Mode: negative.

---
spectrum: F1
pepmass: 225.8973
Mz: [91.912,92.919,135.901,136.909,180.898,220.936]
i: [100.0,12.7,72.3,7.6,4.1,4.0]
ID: Reads as inorganic or metal-containing ion. Retention time: 13.8 min. Collision energy 35.

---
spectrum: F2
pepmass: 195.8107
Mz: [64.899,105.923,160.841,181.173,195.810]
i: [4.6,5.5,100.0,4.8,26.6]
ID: Reads as inorganic or metal-containing ion. Retention time: 13.8 min. Collision energy 35.

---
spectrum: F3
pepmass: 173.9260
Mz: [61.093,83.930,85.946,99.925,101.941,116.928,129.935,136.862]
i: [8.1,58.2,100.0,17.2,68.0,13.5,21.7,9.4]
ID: Reads as inorganic or metal-containing ion. Retention time: 13.8 min. Collision energy 35.

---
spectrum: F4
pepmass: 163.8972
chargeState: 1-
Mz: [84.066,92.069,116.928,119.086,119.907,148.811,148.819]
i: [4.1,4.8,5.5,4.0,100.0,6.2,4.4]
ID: Reads as inorganic or metal-containing ion. A better scan would help confirm this. Retention time: 13.8 min. Collision energy 35.

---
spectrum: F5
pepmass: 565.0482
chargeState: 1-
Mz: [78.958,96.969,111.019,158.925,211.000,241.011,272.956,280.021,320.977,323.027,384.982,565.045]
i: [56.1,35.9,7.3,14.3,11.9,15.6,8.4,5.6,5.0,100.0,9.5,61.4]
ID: Ion C15H23N2O17P2-, likely [M-H]- of C15H24N2O17P2; structure open. Likely class: Pyrimidine nucleotides. Retention time: 13.8 min. Collision energy 35.
Candidates for C15H24N2O17P2 [M-H]-, with the chance of each: 30% Uridine diphosphate glucose, O=c1nc(O)ccn1C1OC(COP(=O)(O)OP(=O)(O)OC2OC(CO)C(O)C(O)C2O)C(O)C1O | 70% none of these
Peaks: m/z 78.958 O3P- | m/z 96.969 H2O4P- | m/z 111.019 C4H3N2O2- | m/z 211.000 C5H8O7P- | m/z 241.011 C6H10O8P- | m/z 280.021 C8H11NO8P- | m/z 320.977 C6H11O11P2- | m/z 384.982 C9H11N2O11P2- | m/z 565.045 C15H23N2O17P2- (precursor)

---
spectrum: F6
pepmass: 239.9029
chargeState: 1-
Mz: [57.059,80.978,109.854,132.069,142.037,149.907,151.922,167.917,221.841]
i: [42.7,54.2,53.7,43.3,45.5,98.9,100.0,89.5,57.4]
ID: Reads as inorganic or metal-containing ion. Retention time: 13.8 min. Collision energy 35.

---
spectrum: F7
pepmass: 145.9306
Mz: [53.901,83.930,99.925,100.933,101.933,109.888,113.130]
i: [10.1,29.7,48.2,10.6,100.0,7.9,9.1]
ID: Reads as inorganic or metal-containing ion. Retention time: 13.8 min. Collision energy 35.

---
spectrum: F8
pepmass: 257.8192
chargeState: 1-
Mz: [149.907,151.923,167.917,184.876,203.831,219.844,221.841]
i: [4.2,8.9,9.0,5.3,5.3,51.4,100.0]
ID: Reads as inorganic or metal-containing ion. Retention time: 13.8 min. Collision energy 35.

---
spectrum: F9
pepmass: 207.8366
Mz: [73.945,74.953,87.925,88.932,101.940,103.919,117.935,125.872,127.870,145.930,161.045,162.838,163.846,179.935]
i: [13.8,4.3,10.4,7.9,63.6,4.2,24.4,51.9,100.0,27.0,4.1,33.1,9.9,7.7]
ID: Reads as inorganic or metal-containing ion. The spectrum may be mixed. Retention time: 13.8 min. Collision energy 35.

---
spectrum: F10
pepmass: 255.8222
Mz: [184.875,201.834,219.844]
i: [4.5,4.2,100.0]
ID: Reads as inorganic or metal-containing ion. Retention time: 13.8 min. Collision energy 35.

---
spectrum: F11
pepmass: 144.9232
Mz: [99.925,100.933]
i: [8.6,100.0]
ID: Reads as inorganic or metal-containing ion. Retention time: 13.8 min. Collision energy 35.

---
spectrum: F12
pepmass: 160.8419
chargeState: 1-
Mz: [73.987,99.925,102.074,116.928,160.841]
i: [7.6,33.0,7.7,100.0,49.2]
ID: Reads as inorganic or metal-containing ion. A better scan would help confirm this. The spectrum may be mixed. Retention time: 13.8 min. Collision energy 35.

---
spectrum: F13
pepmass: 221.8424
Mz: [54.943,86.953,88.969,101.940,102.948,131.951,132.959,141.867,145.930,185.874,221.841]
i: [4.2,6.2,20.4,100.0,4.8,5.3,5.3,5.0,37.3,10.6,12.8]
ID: Reads as inorganic or metal-containing ion. The spectrum may be mixed. Retention time: 13.8 min. Collision energy 35.

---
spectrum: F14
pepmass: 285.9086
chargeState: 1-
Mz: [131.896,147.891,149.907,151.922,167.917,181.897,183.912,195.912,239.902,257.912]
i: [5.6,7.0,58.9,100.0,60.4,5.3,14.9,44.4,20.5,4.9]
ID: Reads as inorganic or metal-containing ion. Retention time: 13.8 min. Collision energy 35.

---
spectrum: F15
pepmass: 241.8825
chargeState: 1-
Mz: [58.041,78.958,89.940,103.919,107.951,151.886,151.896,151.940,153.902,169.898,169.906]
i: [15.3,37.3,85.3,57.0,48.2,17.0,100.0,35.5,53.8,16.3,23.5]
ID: Reads as inorganic or metal-containing ion. Retention time: 13.8 min. Collision energy 35.

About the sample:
Source: Homo sapiens
Acquired on: Thermo Fusion Tribrid Orbitrap
Study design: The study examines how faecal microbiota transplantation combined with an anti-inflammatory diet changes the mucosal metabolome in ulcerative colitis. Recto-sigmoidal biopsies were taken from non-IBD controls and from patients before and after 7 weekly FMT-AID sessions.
Sample: clinical group: ulcerative colitis; treatment: before FMT-AID; material: colon biopsy; sample source: Biopsy; chromatography: Reversed phase; ACQUITY UPLC CSH C18 (100 x 1 mm, 1.7 um)
Dataset: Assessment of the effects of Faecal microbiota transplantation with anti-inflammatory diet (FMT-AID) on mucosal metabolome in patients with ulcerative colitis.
